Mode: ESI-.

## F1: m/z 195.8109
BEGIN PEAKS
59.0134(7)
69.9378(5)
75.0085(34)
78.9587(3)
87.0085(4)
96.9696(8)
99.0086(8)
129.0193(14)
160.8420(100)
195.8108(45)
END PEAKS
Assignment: Not annotated.

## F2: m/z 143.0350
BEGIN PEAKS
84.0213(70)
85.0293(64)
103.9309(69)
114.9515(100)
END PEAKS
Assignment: Ion C6H7O4-, likely [M-H]- of C6H8O4; structure open. Some main peaks are unassigned, so the spectrum may be mixed.

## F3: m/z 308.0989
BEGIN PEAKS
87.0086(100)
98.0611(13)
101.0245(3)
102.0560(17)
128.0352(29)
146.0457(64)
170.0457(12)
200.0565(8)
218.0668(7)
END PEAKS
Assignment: [M-H]- of C11H19NO9; best candidate, uncertain: N-acetylneuraminate, CC(=O)NC1C(O)CC(O)(C(=O)O)OC1C(O)C(O)CO. Class: Organooxygen compounds. (p = 0.53).
Fragment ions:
218.0668: C8H12NO6- (loss of C3H6O3)
200.0565: C8H10NO5-
170.0457: C7H8NO4-
146.0457: C5H8NO4-
128.0352: C5H6NO3-
102.0560: C4H8NO2-
98.0611: C5H8NO-
87.0086: C3H3O3-
Candidates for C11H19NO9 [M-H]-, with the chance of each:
N-acetylneuraminate, CC(=O)NC1C(O)CC(O)(C(=O)O)OC1C(O)C(O)CO, p=0.53
Aceneuramic acid, CC(=O)NC(C(O)CC(=O)C(=O)O)C(O)C(O)C(O)CO, p=0.15
3-acetyl-5-amino-4,6,7,8,9-pentahydroxy-2-oxononanoic acid, CC(=O)C(C(=O)C(=O)O)C(O)C(N)C(O)C(O)C(O)CO, p=0.09
NC(CCC(=O)O)C(=O)OC(C=O)C(O)C(O)C(O)CO, p=0.06
something else, p=0.17

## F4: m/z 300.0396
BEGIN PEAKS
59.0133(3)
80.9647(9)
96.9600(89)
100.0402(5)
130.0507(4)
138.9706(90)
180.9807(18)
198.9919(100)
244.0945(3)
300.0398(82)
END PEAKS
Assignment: [M-H]- of C8H15NO9S, probably N-Acetylglucosamine 6-sulfate, CC(=O)NC1C(O)OC(COS(=O)(=O)O)C(O)C1O. Class: Organooxygen compounds. (p = 0.71).
Fragment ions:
300.0398: precursor
198.9919: C4H7O7S-
180.9807: C4H5O6S-
138.9706: C2H3O5S-
100.0402: C4H6NO2-
96.9600: HO4S- hydrogen sulfate
80.9647: HO3S-
Candidates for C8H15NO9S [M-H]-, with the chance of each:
N-Acetylglucosamine 6-sulfate, CC(=O)NC1C(O)OC(COS(=O)(=O)O)C(O)C1O, p=0.71
N-Acetylgalactosamine 6-sulfate, CC(=O)NC(C=O)C(O)C(O)C(O)COS(=O)(=O)O, p=0.03
something else, p=0.26

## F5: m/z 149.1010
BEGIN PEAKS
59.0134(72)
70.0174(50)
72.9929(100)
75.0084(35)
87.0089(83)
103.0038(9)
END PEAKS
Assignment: Unassigned.

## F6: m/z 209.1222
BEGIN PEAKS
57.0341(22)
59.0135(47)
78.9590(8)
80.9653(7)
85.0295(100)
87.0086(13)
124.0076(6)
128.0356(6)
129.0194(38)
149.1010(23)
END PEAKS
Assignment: Losses from the precursor: C2H4O2 to 149.1010.

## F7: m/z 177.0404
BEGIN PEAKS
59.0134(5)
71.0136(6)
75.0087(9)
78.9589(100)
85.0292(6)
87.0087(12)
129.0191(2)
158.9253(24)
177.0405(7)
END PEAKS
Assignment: Tentative composition C6H9O6-. Some main peaks are unassigned, so the spectrum may be mixed.

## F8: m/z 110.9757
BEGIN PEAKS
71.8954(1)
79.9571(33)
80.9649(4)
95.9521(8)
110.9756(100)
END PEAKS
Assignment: [M-H]- of CH4O4S, probably Methyl bisulfate, COS(=O)(=O)O. Class: Organic sulfuric acids and derivatives. (p = 0.81).
Fragment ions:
110.9756: precursor
80.9649: HO3S- (loss of CH2O)
Candidates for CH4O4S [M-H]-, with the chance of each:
Methyl bisulfate, COS(=O)(=O)O, p=0.81
something else, p=0.19

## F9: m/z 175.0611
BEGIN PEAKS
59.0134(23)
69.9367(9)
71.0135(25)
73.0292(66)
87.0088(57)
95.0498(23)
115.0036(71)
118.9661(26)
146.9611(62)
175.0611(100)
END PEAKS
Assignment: Tentative composition C7H11O5-. This spectrum alone may not be enough to confirm it. (p = 0.82).
Fragment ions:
175.0611: precursor
115.0036: C4H3O4- (loss of C3H8O)
95.0498: C6H7O- (loss of CH4O4)
87.0088: C3H3O3- (loss of C4H8O2)
73.0292: C3H5O2-
71.0135: C3H3O2-
59.0134: C2H3O2-

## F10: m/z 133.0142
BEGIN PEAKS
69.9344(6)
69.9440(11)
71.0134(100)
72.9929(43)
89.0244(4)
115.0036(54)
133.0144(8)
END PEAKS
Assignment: Tentative composition C4H5O5-. This spectrum alone may not be enough to confirm it. (p = 0.76).
Fragment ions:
133.0144: precursor
115.0036: C4H3O4- (loss of H2O)
89.0244: C3H5O3- (loss of CO2)
72.9929: C2HO3- (loss of C2H4O2)
71.0134: C3H3O2- (loss of CH2O3)

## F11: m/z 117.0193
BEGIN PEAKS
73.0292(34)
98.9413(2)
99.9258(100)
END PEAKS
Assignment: Ion formula C4H5O4-; adduct and structure open.

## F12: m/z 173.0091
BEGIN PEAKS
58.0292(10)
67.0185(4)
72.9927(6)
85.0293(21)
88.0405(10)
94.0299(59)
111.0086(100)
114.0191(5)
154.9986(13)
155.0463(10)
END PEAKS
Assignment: [M-H]- of C6H6O6; best candidate, uncertain: Aconitic acid, O=C(O)C=C(CC(=O)O)C(=O)O. This spectrum alone may not be enough to confirm it. (p = 0.52).
Fragment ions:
111.0086: C5H3O3- (loss of CH2O3)
85.0293: C4H5O2- (loss of C2O4)
72.9927: C2HO3-
Candidates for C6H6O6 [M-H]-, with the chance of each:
Aconitic acid, O=C(O)C=C(CC(=O)O)C(=O)O, p=0.52
something else, p=0.48

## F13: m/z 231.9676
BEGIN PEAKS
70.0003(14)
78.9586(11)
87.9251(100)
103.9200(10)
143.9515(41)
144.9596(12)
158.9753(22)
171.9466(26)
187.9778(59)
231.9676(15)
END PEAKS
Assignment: Reads as inorganic or metal-containing ion. (p = 0.80).

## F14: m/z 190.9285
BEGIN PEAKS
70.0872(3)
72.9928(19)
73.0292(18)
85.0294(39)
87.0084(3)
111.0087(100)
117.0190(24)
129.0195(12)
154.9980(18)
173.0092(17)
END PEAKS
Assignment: No confident match or formula.

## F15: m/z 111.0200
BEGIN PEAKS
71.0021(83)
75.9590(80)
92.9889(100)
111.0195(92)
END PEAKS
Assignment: Ion C4H3N2O2-, likely [M-H]- of C4H4N2O2; structure open. Some main peaks are unassigned, so the spectrum may be mixed.

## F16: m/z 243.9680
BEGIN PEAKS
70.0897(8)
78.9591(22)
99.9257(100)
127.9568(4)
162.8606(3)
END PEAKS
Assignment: Reads as inorganic or metal-containing ion. (p = 0.65).

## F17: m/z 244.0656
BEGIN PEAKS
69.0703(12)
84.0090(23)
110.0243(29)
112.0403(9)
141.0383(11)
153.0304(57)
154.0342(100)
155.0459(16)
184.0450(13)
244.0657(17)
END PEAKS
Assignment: Losses from the precursor: C2H4O2 to 184.0450. Small ions: 112.0403 C5H6NO2-, 110.0243 C5H4NO2-, 84.0090 C3H2NO2-.

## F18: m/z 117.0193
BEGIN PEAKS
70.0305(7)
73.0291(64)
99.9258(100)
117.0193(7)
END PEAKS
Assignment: [M-H]- of C4H6O4, probably Succinic acid, O=C(O)CCC(=O)O.

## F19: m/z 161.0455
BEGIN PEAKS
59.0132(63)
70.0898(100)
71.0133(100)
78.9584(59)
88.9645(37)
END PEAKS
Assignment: Ion C6H9O5-, likely [M-H]- of C6H10O5; structure open. Some main peaks are unassigned, so the spectrum may be mixed.

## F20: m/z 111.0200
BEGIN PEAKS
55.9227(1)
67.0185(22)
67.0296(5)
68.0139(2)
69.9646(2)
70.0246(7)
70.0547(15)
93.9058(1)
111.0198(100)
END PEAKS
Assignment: Ion C4H3N2O2-, likely [M-H]- of C4H4N2O2; structure open.

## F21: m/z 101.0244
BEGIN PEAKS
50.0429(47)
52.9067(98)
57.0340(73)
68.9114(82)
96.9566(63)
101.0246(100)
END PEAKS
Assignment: Tentative composition C4H5O3-.

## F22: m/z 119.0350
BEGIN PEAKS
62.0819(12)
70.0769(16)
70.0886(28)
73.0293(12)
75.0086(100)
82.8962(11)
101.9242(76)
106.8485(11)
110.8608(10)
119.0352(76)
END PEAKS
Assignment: Ion formula C4H7O4-; adduct and structure open.

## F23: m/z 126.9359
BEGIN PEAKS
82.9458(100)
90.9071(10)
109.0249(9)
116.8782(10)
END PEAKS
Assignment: [M-H]- of C2H2Cl2O2, probably Dichloroacetic acid, O=C(O)C(Cl)Cl. Class: Carboxylic acids and derivatives. (p = 0.71).
Fragment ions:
82.9458: CHCl2- (loss of CO2)
Candidates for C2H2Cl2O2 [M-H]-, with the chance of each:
Dichloroacetic acid, O=C(O)C(Cl)Cl, p=0.71
2,2-dichloroethene-1,1-diol, OC(O)=C(Cl)Cl, p=0.08
something else, p=0.21

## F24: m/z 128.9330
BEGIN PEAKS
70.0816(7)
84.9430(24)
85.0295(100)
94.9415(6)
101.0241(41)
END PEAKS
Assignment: Losses from the precursor: CO2 to 84.9430.

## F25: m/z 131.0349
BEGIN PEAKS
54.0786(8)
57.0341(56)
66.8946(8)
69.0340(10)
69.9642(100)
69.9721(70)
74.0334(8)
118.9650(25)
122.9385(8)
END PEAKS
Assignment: Ion formula C5H7O4-; adduct and structure open. Some main peaks are unassigned, so the spectrum may be mixed.

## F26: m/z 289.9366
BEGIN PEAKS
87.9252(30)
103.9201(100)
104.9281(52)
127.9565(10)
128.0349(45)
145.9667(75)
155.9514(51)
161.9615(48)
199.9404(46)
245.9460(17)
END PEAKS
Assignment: Reads as inorganic or metal-containing ion. (p = 0.80).

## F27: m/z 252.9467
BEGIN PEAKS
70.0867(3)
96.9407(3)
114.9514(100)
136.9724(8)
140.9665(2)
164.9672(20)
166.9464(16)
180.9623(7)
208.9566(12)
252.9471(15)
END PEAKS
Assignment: Reads as inorganic or metal-containing ion. (p = 0.80).

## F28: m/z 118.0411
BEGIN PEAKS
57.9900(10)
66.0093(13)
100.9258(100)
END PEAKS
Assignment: Tentative composition C6H4N3-.

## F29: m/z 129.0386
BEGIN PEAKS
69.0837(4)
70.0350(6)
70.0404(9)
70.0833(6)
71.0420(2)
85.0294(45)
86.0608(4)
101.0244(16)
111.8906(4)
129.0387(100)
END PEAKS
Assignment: Not annotated.

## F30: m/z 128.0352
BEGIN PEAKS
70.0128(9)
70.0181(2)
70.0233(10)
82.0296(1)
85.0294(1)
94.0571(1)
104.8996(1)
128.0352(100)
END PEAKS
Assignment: Tentative composition C5H6NO3-.
